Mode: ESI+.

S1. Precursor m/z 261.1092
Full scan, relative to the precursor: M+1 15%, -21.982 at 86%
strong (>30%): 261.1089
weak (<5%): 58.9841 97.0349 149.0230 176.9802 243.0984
Ion formula C13H18NaO4+; adduct and structure open. Another ion of the same compound would help confirm this. Elutes at 6.6 min. CE 30.

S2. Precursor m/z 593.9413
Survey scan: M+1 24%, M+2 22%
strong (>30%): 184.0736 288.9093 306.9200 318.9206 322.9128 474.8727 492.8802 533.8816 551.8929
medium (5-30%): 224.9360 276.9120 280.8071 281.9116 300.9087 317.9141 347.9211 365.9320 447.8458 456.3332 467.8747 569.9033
Likely inorganic or metal-containing ion. Elutes at 6.6 min. CE 30.

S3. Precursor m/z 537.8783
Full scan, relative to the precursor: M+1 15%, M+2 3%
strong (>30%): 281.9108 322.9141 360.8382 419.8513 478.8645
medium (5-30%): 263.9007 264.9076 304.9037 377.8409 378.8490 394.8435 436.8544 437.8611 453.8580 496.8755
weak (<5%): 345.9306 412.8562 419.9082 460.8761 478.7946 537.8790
Likely inorganic or metal-containing ion. Elutes at 6.6 min. CE 30.

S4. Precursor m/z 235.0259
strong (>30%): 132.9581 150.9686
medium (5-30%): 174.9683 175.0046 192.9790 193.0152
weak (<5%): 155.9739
Likely inorganic or metal-containing ion. The spectrum may be mixed. Elutes at 6.6 min. CE 30.

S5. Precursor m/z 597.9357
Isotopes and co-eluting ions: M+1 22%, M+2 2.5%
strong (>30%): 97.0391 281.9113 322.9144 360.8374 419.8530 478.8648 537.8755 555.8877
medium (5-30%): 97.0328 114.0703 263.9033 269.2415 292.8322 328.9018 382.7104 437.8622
Likely inorganic or metal-containing ion. Elutes at 6.6 min. CE 30.

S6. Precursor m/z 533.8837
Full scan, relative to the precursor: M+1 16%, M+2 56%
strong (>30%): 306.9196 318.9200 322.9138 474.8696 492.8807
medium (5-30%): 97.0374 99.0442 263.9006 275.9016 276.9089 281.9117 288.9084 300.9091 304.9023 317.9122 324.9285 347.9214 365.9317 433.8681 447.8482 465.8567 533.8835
Likely inorganic or metal-containing ion. Elutes at 6.6 min. CE 30.

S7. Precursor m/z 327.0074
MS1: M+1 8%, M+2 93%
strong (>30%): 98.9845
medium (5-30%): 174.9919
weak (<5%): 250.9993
Best ion formula, uncertain: C9H19Cl3O4P+. This scan alone may not settle the call. Elutes at 6.7 min. CE 30.
Chance of each structure for C9H18Cl3O4P [M+H]+: Tris(1-chloro-2-propyl)phosphate, CC(CCl)OP(=O)(OC(C)CCl)OC(C)CCl (28%); Tris(2-chloropropyl) phosphate, CC(Cl)COP(=O)(OCC(C)Cl)OCC(C)Cl (3%); something else (69%)

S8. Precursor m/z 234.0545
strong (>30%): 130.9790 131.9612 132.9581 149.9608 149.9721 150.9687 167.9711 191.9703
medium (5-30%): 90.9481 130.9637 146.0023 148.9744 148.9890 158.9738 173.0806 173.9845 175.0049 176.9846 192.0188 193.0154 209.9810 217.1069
Reads as iron adduct ion (FeC8H18O4+). The spectrum may be mixed. Elutes at 6.7 min. CE 30.

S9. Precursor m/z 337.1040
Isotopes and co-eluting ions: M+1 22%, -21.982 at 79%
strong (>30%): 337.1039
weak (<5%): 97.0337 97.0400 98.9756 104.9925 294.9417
Ion formula C18H18NaO5+; adduct and structure open. Another ion of the same compound would help confirm this. Elutes at 6.7 min. CE 30.

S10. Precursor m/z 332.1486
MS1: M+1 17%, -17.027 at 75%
strong (>30%): 149.0595 [C9H9O2+ (piece *CCOC(=O)c1ccccc1)]
medium (5-30%): 105.0337 [C7H5O+ benzoyl]
weak (<5%): 290.9467
[M+NH4]+ of C18H18O5, probably Diethylene glycol dibenzoate, O=C(OCCOCCOC(=O)c1ccccc1)c1ccccc1. Likely class: Benzene and substituted derivatives. Elutes at 6.7 min. CE 30.
Chance of each structure for C18H18O5 [M+NH4]+: Diethylene glycol dibenzoate, O=C(OCCOCCOC(=O)c1ccccc1)c1ccccc1 (87%); something else (13%)

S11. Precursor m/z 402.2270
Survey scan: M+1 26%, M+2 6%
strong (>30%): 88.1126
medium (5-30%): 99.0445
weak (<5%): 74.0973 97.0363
Candidate ion formulas, none certain: C23H32NO5+ (44% of fragment height). If C23H32NO5+: peaks explained: 99.0445 C5H7O2+, 88.1126 C5H14N+. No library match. Elutes at 6.7 min. CE 30.

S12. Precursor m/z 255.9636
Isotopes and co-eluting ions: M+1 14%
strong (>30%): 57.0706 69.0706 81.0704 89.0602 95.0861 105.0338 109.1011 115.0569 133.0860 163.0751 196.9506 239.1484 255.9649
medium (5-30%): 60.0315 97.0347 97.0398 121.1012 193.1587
No confident formula. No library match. Elutes at 6.7 min. CE 30.

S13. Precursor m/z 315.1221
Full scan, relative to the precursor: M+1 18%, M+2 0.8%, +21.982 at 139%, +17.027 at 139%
strong (>30%): 149.0595 [C9H9O2+]
medium (5-30%): 105.0338 [C7H5O+]
Tentatively Diethylene glycol dibenzoate, O=C(OCCOCCOC(=O)c1ccccc1)c1ccccc1 (C18H18O5, [M+H]+). Elutes at 6.7 min. CE 30.
Chance of each structure for C18H18O5 [M+H]+: Diethylene glycol dibenzoate, O=C(OCCOCCOC(=O)c1ccccc1)c1ccccc1 (59%); something else (41%)

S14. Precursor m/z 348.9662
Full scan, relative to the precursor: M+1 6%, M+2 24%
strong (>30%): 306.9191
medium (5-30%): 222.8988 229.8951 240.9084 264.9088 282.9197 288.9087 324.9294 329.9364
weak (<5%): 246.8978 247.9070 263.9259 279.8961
Likely inorganic or metal-containing ion. Elutes at 6.8 min. CE 30.

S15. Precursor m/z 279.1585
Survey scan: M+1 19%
strong (>30%): 149.0231 [C8H5O3+]
medium (5-30%): 57.0707 [C4H9+] 104.9926
[M+H]+ of C16H22O4; a weak lead is Dibutyl phthalate, CCCCOC(=O)c1ccccc1C(=O)OCCCC or something close to it. Likely class: Benzene and substituted derivatives. Elutes at 6.8 min. CE 30.
Chance of each structure for C16H22O4 [M+H]+: Dibutyl phthalate, CCCCOC(=O)c1ccccc1C(=O)OCCCC (52%); Diisobutyl phthalate, CC(C)COC(=O)c1ccccc1C(=O)OCC(C)C (15%); something else (33%)

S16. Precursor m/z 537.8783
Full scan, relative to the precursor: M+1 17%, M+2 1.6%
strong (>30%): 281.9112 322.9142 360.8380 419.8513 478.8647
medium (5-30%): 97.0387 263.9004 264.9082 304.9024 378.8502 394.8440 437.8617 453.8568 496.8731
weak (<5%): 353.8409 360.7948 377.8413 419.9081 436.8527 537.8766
Likely inorganic or metal-containing ion. Elutes at 6.8 min. CE 30.

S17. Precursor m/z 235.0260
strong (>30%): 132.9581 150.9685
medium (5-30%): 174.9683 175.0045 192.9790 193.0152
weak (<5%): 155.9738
Likely inorganic or metal-containing ion. The spectrum may be mixed. Elutes at 6.8 min. CE 30.

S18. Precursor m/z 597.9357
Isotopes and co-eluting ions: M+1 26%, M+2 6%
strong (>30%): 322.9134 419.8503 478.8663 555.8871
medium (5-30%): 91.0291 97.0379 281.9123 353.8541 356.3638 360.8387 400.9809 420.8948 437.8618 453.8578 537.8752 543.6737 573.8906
Likely inorganic or metal-containing ion. Elutes at 6.8 min. CE 30.

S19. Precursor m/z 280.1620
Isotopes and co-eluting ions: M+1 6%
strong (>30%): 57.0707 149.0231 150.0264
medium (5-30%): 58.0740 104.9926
[M+H]+ of C16H22O4; a weak lead is 2-O-butan-2-yl 1-O-butyl benzene-1,2-dicarboxylate, CCCCOC(=O)c1ccccc1C(=O)OC(C)CC or something close to it. Likely class: Benzene and substituted derivatives. What was isolated is the M+1 isotope of that ion. Elutes at 6.8 min. CE 30.

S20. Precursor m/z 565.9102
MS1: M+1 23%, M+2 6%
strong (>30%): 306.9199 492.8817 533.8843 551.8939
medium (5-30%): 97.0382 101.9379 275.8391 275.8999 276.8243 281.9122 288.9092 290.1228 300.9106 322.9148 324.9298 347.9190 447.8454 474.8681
Likely inorganic or metal-containing ion. Elutes at 6.8 min. CE 30.

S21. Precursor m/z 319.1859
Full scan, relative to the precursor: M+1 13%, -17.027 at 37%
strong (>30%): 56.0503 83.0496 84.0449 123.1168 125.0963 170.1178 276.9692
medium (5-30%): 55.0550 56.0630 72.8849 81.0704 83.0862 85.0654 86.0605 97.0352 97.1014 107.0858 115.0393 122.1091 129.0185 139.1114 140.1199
Candidate ion formulas, none certain: C14H27N2O6+ (73% of fragment height). If right, neutral C14H26N2O6, [M+H]+. If C14H27N2O6+: assigned ions: 170.1178 C9H16NO2+, 139.1114 C9H15O+, 129.0185 C5H5O4+, 125.0963 C8H13O+, 123.1168 C9H15+, 115.0393 C5H7O3+, 107.0858 C8H11+, 97.1014 C7H13+, 86.0605 C4H8NO+, 85.0654 C5H9O+, 84.0449 C4H6NO+, 83.0862 C6H11+, 83.0496 C5H7O+, 81.0704 C6H9+, 56.0503 C3H6N+, 55.0550 C4H7+. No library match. Elutes at 6.8 min. CE 30.

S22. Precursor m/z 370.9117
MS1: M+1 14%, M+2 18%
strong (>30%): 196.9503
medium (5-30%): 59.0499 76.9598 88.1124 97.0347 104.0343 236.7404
Low-mass fragments fit 104.0343 C3H6NO3+, 88.1124 C5H14N+. No confident formula. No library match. Elutes at 6.8 min. CE 30.

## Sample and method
Species: Mus musculus
Mass spectrometer: Thermo Q Exactive Plus Orbitrap
Run details: method: positive ionization, reversed phase lipidomics; material: Neuro2A cells; strain: N2A Piezo1 knockout cell line; time: 48 hours after transfection; chromatography: Reversed phase; Agilent InfinityLab Poroshell 120 EC-C18 (100 x 3mm,2.7um)
Project: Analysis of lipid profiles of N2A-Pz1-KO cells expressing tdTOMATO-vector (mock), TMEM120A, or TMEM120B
